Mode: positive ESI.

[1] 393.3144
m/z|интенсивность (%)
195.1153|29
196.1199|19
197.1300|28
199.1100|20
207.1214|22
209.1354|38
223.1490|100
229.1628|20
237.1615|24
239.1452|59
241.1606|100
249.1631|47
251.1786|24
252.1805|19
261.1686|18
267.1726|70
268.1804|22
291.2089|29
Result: Ion formula probably C28H41O+. This scan alone may not settle the call. tR 9.2 min.

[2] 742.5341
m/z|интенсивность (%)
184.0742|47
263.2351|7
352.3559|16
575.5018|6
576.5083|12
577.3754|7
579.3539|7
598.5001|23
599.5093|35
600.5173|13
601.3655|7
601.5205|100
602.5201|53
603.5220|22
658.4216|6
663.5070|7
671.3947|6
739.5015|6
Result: Ion formula probably C41H77NO8P+. tR 9.3 min.
Peak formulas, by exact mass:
601.5205 C39H69O4+
576.5083 C33H71NO4P+
575.5018 C37H67O4+
352.3559 C23H46NO+

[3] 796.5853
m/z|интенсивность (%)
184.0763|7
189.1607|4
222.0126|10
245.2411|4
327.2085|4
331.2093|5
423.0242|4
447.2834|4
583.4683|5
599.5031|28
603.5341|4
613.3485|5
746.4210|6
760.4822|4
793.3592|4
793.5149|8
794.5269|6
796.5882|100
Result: Ion formula probably C45H83NO8P+. tR 9.5 min.

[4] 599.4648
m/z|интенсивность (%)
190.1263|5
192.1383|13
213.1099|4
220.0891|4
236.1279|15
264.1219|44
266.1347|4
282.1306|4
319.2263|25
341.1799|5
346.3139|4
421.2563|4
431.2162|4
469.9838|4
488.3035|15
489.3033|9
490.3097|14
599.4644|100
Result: Ion formula probably C36H64NaO5+. Another ion of the same compound would help confirm this. tR 9.8 min.

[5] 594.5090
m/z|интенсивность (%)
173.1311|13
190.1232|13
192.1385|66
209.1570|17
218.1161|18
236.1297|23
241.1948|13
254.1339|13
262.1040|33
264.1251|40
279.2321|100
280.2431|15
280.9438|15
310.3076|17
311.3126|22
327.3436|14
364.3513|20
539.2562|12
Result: Ion formula probably C36H68NO5+. tR 9.8 min.

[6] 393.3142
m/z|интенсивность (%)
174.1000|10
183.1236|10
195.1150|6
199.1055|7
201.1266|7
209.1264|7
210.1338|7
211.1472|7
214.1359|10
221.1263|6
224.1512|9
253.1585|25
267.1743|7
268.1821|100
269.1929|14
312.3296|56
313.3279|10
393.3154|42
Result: Ion C28H41O+, likely [M+H]+ of C28H40O; structure open. This scan alone may not settle the call. tR 9.9 min.
Peak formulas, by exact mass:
393.3154 precursor
268.1821 C19H24O+•
267.1743 C19H23O+
253.1585 C18H21O+
214.1359 C15H18O+•
211.1472 C16H19+
201.1266 C14H17O+
Ranked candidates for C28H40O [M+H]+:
Ergosta-4,6,8(14),22-tetraen-3-one, CC(C)C(C)C=CC(C)C1CCC2=C3C=CC4=CC(=O)CCC4(C)C3CCC21C: 22%
C=C(C=CC(C)C1CCC2C3=CC=C4CCCCC4(C)C3CCC21C)C(C)C=O: 5%
CC(C)C(C)C=CC(C)C1C=CC2C3=C(CCC21C)C1(C)CCC(=O)CC1=CC3 (in silico): 3%
other: 70%

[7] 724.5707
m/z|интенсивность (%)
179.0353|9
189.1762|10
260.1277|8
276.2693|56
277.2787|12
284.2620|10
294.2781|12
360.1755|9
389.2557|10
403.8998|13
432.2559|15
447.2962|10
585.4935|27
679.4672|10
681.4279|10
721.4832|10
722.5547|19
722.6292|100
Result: Ion formula probably C42H78NO8+. tR 10.0 min.

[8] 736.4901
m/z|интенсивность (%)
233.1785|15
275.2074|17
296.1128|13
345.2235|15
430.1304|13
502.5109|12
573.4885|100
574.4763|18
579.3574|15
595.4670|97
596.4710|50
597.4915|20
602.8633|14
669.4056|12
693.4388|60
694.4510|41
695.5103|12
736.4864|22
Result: Likely the lipid PE 34:3 (C39H72NO8P, [M+Na]+). Another ion of the same compound would help confirm this. tR 10.0 min.
Peak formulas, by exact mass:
736.4864 precursor
694.4510 C37H68NaO8P+•
595.4670 C37H64NaO4+
573.4885 C37H65O4+

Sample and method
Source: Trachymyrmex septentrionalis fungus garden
Acquired on: maXis
Material: fungus garden
Extract: dichloromethane/methanol
Method: C18 reversed phase, ESI, maXis Q-TOF
Data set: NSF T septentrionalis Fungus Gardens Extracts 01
